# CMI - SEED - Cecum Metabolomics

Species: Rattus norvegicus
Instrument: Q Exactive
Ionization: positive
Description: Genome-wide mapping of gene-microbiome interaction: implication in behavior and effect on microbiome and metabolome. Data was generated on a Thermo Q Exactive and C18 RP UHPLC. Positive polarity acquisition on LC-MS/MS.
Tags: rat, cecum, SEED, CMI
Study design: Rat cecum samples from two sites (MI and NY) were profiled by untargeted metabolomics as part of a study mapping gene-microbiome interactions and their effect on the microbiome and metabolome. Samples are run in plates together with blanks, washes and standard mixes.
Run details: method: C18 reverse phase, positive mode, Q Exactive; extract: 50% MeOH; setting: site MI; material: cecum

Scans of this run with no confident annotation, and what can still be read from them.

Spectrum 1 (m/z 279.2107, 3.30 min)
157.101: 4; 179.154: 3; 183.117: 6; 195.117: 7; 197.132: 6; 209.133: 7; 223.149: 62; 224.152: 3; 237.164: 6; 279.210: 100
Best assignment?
Neutral losses: C4H8 to 223.149. Fragments with one fitting formula: 157.101 C12H13+. Formula candidates: C21H27+ 0.84.

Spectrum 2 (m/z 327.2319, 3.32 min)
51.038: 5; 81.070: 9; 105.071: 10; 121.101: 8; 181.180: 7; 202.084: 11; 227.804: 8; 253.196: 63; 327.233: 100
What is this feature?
Fragments: 253.196 C19H25+, 105.071 C8H9+, 81.070 C6H9+. The ion is C22H31O2+. (p = 1.00).
Chance of each structure: Testosterone propionate, CCC(=O)OC1CCC2C3CCC4=CC(=O)CCC4(C)C3CCC12C as [M+H-H2O]+, p=30%; COC(=O)C=C(C)C=CC=C(C)C1=CC2=C(CCCC2(C)C)CC1 as [M+H]+, p=6%; CCOC(=O)C(C)=CC(C)CC(C)C=C(C)C=Cc1ccccc1 as [M+H]+, p=4%; CCOC(=O)C1CCC(C2CC=C(c3ccc(C)cc3)CC2)CC1 as [M+H]+, p=3%; other, p=57%

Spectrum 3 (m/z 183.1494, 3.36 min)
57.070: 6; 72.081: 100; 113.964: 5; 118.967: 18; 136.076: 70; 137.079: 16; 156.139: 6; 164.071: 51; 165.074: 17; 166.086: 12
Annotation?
The ion is C10H19N2O+. Much of the strong signal is not assigned to this ion.

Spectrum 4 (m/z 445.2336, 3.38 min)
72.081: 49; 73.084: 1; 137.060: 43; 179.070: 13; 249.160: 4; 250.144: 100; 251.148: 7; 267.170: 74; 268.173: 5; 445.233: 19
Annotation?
Main product ions: 267.170 C14H23N2O3+, 250.144 C14H20NO3+, 72.081 C4H10N+. [M+H]+ of C24H32N2O6; best candidate, uncertain: JBIR-94, COc1cc(CCC(=O)NCCCCNC(=O)CCc2ccc(O)c(OC)c2)ccc1O. (p = 0.70).
Chance of each structure for C24H32N2O6 [M+H]+: JBIR-94, COc1cc(CCC(=O)NCCCCNC(=O)CCc2ccc(O)c(OC)c2)ccc1O, p=70%; other, p=30%

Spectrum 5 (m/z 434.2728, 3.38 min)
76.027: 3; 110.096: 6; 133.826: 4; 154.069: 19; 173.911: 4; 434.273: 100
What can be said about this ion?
Fragments with one fitting formula: 110.096 C7H12N+. Formula candidates: C25H40NO3S+ 0.14.

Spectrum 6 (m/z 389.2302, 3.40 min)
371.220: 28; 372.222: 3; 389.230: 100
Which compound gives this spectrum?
Neutral losses: H2O to 371.220. [M+Na]+ of C21H34O5; best candidate, uncertain: Arbaprostil, CCCCCC(C)(O)C=CC1C(O)CC(=O)C1CC=CCCCC(=O)O. (p = 0.65).
Chance of each structure for C21H34O5 [M+Na]+: Arbaprostil, CCCCCC(C)(O)C=CC1C(O)CC(=O)C1CC=CCCCC(=O)O, p=65%; Prostaglandin E2 methyl ester, CCCCCC(O)C=CC1C(O)CC(=O)C1CC=CCCCC(=O)OC, p=4%; CCCCCC(O)C=CC1C(CCCCCCC(=O)O)=C(C=O)CC1O, p=3%; other, p=28%

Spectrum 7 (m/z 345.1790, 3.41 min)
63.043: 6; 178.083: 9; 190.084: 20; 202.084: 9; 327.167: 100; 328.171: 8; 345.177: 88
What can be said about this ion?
Best ion formula, uncertain: C17H26N2NaO4+. This scan alone may not settle the call. (p = 0.70)

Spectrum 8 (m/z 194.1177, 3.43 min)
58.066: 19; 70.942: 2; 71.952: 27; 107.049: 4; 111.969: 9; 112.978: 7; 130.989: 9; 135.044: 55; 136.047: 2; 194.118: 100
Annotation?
Neutral losses: C3H9N to 135.044. Fragments: 135.044 C8H7O2+, 58.066 C3H8N+. Likely formula C11H16NO2 ([M]+, ion C11H16NO2+). (p = 0.81).
Chance of each structure for C11H16NO2 [M]+: (4-carboxyphenyl)methyl-trimethylazanium, C[N+](C)(C)Cc1ccc(C(=O)O)cc1, p=48%; (3-carboxyphenyl)methyl-trimethylazanium, C[N+](C)(C)Cc1cccc(C(=O)O)c1, p=3%; other, p=49%

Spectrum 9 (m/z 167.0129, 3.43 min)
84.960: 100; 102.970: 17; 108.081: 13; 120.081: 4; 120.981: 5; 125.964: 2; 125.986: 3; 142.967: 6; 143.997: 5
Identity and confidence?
Likely calcium adduct ion: CaC5H7N2O2+. (p = 0.86)

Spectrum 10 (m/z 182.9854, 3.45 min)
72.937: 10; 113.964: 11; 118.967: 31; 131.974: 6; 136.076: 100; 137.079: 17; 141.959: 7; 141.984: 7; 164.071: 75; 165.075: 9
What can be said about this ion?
Likely inorganic or metal-containing ion. This scan alone may not settle the call. (p = 0.78)

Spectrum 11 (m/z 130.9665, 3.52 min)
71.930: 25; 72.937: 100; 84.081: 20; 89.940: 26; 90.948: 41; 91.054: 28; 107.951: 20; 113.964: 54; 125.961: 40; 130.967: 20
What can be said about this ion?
Likely inorganic or metal-containing ion. (p = 0.80)

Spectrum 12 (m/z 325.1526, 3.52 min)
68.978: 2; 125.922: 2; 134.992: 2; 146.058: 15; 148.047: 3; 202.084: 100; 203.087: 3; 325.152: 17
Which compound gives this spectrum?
Best ion formula, uncertain: C17H22N2NaO3+. This ion alone may not settle the call. (p = 0.86)

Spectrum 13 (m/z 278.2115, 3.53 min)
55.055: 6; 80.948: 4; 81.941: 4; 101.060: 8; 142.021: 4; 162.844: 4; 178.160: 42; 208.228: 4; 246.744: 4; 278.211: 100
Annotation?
Best ion formula, uncertain: C17H28NO2+. This scan alone may not settle the call. (p = 0.80)

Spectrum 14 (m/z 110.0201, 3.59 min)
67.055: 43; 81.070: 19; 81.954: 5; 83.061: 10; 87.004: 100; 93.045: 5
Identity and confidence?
Unassigned.

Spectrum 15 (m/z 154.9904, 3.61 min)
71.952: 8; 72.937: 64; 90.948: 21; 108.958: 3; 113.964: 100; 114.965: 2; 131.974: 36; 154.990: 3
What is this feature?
Likely inorganic or metal-containing ion. (p = 0.80)

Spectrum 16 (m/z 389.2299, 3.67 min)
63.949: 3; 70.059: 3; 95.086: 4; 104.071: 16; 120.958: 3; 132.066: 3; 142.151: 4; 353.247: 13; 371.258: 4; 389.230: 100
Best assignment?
Best ion formula, uncertain: C21H34NaO5+. This scan alone may not settle the call.

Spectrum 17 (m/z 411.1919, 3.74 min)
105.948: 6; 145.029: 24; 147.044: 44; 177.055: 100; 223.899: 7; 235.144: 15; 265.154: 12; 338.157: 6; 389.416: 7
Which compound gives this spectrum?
Fragments: 265.154 C14H21N2O3+, 235.144 C13H19N2O2+, 177.055 C10H9O3+, 147.044 C9H7O2+, 145.029 C9H5O2+. [M+H]+ of C23H26N2O5, probably COc1cc(C=CC(=O)NCCCCNC(=O)C=Cc2ccc(O)cc2)ccc1O. (p = 0.71).
Chance of each structure for C23H26N2O5 [M+H]+: COc1cc(C=CC(=O)NCCCCNC(=O)C=Cc2ccc(O)cc2)ccc1O, p=71%; Coumaroyl feruloylputrescine, COc1cc(C=CC(=O)N(CCCCN)C(=O)C=Cc2ccc(O)cc2)ccc1O, p=4%; other, p=25%

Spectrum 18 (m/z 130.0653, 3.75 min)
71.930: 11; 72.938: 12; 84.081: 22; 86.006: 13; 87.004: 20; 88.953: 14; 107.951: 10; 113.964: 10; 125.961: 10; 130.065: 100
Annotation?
Best ion formula, uncertain: C9H8N+. This spectrum alone may not be enough to confirm it. Much of the strong signal is not assigned to this ion.

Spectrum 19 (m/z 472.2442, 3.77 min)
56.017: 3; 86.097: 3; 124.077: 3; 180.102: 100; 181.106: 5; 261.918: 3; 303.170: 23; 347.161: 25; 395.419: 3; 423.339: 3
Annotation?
Best ion formula, uncertain: C25H34N3O6+. This ion alone may not settle the call. (p = 0.71)

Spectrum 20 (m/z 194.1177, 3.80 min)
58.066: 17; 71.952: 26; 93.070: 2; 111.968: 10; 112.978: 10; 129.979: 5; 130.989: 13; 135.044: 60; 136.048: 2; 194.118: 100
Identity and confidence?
Neutral losses: C3H9N to 135.044. Likely formula C11H16NO2 ([M]+, ion C11H16NO2+). (p = 0.81).
Chance of each structure for C11H16NO2 [M]+: (4-carboxyphenyl)methyl-trimethylazanium, C[N+](C)(C)Cc1ccc(C(=O)O)cc1, p=48%; (3-carboxyphenyl)methyl-trimethylazanium, C[N+](C)(C)Cc1cccc(C(=O)O)c1, p=3%; other, p=49%

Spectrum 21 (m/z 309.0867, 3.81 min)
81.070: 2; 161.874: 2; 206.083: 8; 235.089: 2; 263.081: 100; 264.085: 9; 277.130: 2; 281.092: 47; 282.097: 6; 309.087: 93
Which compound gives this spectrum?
Neutral losses: CO to 281.092, CH2O2 to 263.081. [M+H]+ of C17H12N2O4, probably Flazin, O=C(O)c1cc2c([nH]c3ccccc32)c(-c2ccc(CO)o2)n1. (p = 0.75).
Chance of each structure for C17H12N2O4 [M+H]+: Flazin, O=C(O)c1cc2c([nH]c3ccccc32)c(-c2ccc(CO)o2)n1, p=75%; other, p=25%

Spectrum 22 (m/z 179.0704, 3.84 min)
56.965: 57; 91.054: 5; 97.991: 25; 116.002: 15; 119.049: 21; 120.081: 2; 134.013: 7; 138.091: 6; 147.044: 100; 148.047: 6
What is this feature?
Neutral losses: CH4O to 147.044, C2H4O2 to 119.049. Fragment formulas: 147.044 C9H7O2+, 119.049 C8H7O+, 91.054 C7H7+. [M+H]+ of C10H10O3, probably Methyl 4-hydroxycinnamate, COC(=O)C=Cc1ccc(O)cc1. (p = 0.72).
Chance of each structure for C10H10O3 [M+H]+: Methyl 4-hydroxycinnamate, COC(=O)C=Cc1ccc(O)cc1, p=72%; other, p=28%

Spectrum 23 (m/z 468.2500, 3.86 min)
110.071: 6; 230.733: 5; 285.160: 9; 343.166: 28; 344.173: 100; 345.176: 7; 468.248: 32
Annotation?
Fragments with one fitting formula: 110.071 C5H8N3+. Formula candidates: C26H34N3O5+ 0.08.

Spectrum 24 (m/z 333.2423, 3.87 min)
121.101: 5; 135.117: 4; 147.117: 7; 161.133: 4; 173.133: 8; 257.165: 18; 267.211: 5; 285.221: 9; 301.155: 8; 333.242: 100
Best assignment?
Likely formula C21H32O3 ([M+H]+, ion C21H33O3+). (p = 0.85).
Chance of each structure for C21H32O3 [M+H]+: Alfaxalone, CC(=O)C1CCC2C3CCC4CC(O)CCC4(C)C3C(=O)CC12C, p=48%; 5beta-dihydrodeoxycorticosterone, CC12CCC(=O)CC1CCC1C2CCC2(C)C(C(=O)CO)CCC12, p=21%; CC(=O)C1CCC2C3CC4OCC5(CCC(O)CC45)C3CCC12C, p=5%; CC(=O)C1CCC2C3CCC4CCCC(O)C4(C)C3C(=O)CC12C, p=4%; CC(=O)C1CCC2C3CCC4CC(O)C5CC4(CO5)C3CCC12C, p=4%; other, p=18%

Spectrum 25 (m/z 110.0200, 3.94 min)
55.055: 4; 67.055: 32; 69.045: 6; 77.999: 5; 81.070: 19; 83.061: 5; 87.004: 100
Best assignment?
No annotation.

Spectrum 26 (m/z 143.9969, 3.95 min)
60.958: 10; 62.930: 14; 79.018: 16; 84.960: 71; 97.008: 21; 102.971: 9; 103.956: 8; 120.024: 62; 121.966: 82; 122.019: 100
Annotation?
Likely inorganic or metal-containing ion. This scan alone may not settle the call. (p = 0.78)

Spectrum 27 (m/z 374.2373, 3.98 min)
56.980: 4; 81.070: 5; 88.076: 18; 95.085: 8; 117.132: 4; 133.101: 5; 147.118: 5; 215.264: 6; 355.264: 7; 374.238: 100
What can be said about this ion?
Fragments with one fitting formula: 133.101 C10H13+, 95.085 C7H11+, 88.076 C4H10NO+, 81.070 C6H9+.

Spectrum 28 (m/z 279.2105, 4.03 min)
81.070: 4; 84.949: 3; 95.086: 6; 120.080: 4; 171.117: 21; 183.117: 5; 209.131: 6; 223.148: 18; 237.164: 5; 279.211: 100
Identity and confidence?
Neutral losses: C3H6 to 237.164, C4H8 to 223.148. Fragments with one fitting formula: 171.117 C13H15+, 95.086 C7H11+, 81.070 C6H9+. Formula candidates: C21H27+ 0.87.

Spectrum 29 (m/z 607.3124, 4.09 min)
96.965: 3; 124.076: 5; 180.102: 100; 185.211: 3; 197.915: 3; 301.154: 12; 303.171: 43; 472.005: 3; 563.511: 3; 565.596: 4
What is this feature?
Likely formula C33H42N4O7 ([M+H]+, ion C33H43N4O7+). (p = 0.72)

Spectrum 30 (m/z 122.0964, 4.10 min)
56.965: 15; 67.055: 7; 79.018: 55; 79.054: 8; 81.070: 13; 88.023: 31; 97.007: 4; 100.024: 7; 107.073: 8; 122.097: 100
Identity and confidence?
Likely formula C8H11N ([M+H]+, ion C8H12N+).

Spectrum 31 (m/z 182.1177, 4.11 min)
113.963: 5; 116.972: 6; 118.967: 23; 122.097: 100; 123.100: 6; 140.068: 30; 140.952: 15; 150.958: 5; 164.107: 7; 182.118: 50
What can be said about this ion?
Neutral losses: C2H4O2 to 122.097. Likely formula C10H15NO2 ([M+H]+, ion C10H16NO2+). This scan alone may not settle the call. (p = 0.91)

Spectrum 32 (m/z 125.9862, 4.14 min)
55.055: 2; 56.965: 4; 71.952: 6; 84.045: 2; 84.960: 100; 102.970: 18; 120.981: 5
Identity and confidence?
Likely calcium adduct ion: CaC3H4NO2+. (p = 0.65)

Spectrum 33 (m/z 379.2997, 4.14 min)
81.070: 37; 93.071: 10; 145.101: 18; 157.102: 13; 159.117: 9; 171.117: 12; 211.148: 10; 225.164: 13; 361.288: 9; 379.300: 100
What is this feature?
Neutral losses: H2O to 361.288. Best ion formula, uncertain: C27H39O+. (p = 0.83)

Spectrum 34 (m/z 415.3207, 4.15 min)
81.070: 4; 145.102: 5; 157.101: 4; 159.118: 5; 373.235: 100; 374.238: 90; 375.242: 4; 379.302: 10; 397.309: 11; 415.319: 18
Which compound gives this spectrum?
The ion is C27H43O3+. This scan alone may not settle the call. Much of the strong signal is not assigned to this ion.
